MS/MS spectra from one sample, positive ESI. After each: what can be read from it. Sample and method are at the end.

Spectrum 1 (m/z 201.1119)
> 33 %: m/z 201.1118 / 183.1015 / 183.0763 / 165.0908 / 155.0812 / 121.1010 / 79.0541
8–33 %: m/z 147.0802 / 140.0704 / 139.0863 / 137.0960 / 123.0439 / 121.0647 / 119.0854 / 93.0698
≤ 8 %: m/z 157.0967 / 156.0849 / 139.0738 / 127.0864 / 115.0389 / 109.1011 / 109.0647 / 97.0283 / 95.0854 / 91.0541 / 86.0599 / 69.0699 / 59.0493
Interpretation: Likely formula C10H16O4 ([M+H]+, ion C10H17O4+). Confidence 0.88. RT 0.6 min.
Peaks: 201.1118: C10H17O4+ precursor; 183.1015: C10H15O3+ loss of H2O; 165.0908: C10H13O2+ loss of 2 H2O; 147.0802: C10H11O+ loss of 3 H2O; 137.0960: C9H13O+ loss of CH2O2 + H2O; 123.0439: C7H7O2+ loss of C3H10O2; 121.1010: C9H13+ loss of CH4O4; 121.0647: C8H9O+ loss of C2H8O3; 119.0854: C9H11+ loss of CH6O4; 115.0389: C5H7O3+ loss of C5H10O; 109.1011: C8H13+ loss of C2H4O4; 97.0283: C5H5O2+; 95.0854: C7H11+; 93.0698: C7H9+; 91.0541: C7H7+; 79.0541: C6H7+; 69.0699: C5H9+; 59.0493: C3H7O+

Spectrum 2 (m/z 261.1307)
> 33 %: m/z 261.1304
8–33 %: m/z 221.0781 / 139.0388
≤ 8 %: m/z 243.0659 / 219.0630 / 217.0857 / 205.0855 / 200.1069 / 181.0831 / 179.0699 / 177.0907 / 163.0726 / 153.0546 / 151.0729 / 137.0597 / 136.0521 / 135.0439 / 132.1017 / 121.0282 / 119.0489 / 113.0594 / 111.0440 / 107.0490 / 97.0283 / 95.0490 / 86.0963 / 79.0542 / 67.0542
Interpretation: Small ions: 132.1017 C6H14NO2+, 107.0490 C7H7O+, 95.0490 C6H7O+, 86.0963 C5H12N+, 79.0542 C6H7+, 67.0542 C5H7+. No formula scored well. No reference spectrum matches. RT 0.8 min.

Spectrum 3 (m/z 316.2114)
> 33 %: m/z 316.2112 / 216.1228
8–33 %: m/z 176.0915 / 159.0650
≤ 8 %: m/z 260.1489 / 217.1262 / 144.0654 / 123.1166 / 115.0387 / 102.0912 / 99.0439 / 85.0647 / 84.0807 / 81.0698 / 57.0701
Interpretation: [M+H]+ of C16H29NO5; best candidate, uncertain: COC(=O)CCC(=O)OCCN1C(C)(C)CC(O)CC1(C)C. Confidence 0.65. RT 0.7 min.
Peaks: 316.2112: C16H30NO5+ precursor; 216.1228: C10H18NO4+; 176.0915: C7H14NO4+; 159.0650: C7H11O4+; 123.1166: C9H15+; 115.0387: C5H7O3+; 102.0912: C5H12NO+; 85.0647: C5H9O+; 84.0807: C5H10N+
Structure candidates for C16H29NO5 [M+H]+, most likely first: COC(=O)CCC(=O)OCCN1C(C)(C)CC(O)CC1(C)C, p=65%; C=C(CC(=O)OC)OOCCN1C(C)(C)CC(O)CC1(C)C, p=6%; COC(=O)CCC(=O)OCCN1C(C)(C)CCC(O)C1(C)C, p=3%; none of these, p=26%

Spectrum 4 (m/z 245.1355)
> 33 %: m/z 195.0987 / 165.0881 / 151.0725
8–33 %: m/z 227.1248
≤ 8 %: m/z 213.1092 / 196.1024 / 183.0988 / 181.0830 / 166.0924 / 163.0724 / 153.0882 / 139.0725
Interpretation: Likely formula C8H16N6O3 ([M+H]+, ion C8H17N6O3+). Confidence 0.70. RT 0.7 min.
Peaks: 227.1248: C8H15N6O2+ loss of H2O; 213.1092: C7H13N6O2+ loss of CH4O; 195.0987: C7H11N6O+ loss of CH6O2; 183.0988: C6H11N6O+ loss of C2H6O2; 181.0830: C6H9N6O+ loss of C2H8O2; 165.0881: C6H9N6+ loss of C2H8O3; 163.0724: C6H7N6+ loss of C2H10O3
Structure candidates for C8H16N6O3 [M+H]+, most likely first: COCNc1nc(NCO)nc(NCOC)n1, p=30%; COCN(COC)c1nc(N)nc(NCO)n1, p=18%; none of these, p=52%

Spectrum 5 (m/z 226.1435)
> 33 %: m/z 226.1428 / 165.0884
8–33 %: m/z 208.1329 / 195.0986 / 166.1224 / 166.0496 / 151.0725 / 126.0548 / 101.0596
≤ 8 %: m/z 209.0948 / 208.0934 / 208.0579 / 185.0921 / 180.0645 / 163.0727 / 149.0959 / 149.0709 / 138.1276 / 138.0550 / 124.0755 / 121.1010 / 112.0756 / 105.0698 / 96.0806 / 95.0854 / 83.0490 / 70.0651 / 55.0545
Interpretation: The ion is C12H20NO3+. A better scan would help confirm this. Much of the strong signal is not assigned to this ion. RT 0.7 min.

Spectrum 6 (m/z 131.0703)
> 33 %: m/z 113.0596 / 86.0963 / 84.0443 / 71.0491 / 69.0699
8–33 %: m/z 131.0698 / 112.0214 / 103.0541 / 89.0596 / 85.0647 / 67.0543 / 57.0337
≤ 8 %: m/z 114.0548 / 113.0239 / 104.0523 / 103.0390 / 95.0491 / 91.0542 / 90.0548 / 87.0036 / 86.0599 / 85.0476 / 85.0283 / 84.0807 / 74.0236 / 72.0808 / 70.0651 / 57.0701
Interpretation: Mass differences fit H2O to 113.0596, CH2O2 to 85.0647, C2H4O2 to 71.0491, CH2O2 + H2O to 67.0543. Small ions: 113.0596 C6H9O2+, 103.0390 C4H7O3+, 89.0596 C4H9O2+, 85.0647 C5H9O+, 85.0283 C4H5O2+, 84.0443 C4H6NO+, 74.0236 C2H4NO2+, 71.0491 C4H7O+, 69.0699 C5H9+, 67.0543 C5H7+, 57.0701 C4H9+, 57.0337 C3H5O+. Possible markers: 84.0443 (glutamate or glutamine fragment). No formula scored well. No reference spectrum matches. RT 0.8 min.

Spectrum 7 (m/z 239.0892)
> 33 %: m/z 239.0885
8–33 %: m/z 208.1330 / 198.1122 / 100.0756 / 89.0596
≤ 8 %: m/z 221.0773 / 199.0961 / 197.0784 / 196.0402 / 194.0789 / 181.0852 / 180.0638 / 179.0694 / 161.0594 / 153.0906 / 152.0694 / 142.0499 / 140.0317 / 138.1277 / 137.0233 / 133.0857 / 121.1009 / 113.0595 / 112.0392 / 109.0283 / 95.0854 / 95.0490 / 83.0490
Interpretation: The ion is C10H16NaO5+. Another ion of the same compound would help confirm this. RT 0.8 min.

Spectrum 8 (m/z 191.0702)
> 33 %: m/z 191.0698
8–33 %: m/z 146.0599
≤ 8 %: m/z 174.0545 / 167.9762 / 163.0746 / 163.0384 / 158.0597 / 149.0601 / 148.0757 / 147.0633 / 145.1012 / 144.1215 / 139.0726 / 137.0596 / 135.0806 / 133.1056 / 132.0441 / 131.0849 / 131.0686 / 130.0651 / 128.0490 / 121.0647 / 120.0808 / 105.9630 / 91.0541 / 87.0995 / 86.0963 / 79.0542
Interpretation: Ion formula probably C11H11O3+. A better scan would help confirm this. RT 0.7 min.

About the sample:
Acquired on: Q Exactive
Preparation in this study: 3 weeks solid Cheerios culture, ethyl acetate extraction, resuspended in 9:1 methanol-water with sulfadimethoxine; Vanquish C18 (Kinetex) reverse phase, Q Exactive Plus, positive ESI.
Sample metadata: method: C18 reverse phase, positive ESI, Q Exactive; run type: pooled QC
Study: Chemical and Genetic Fungal Diversity
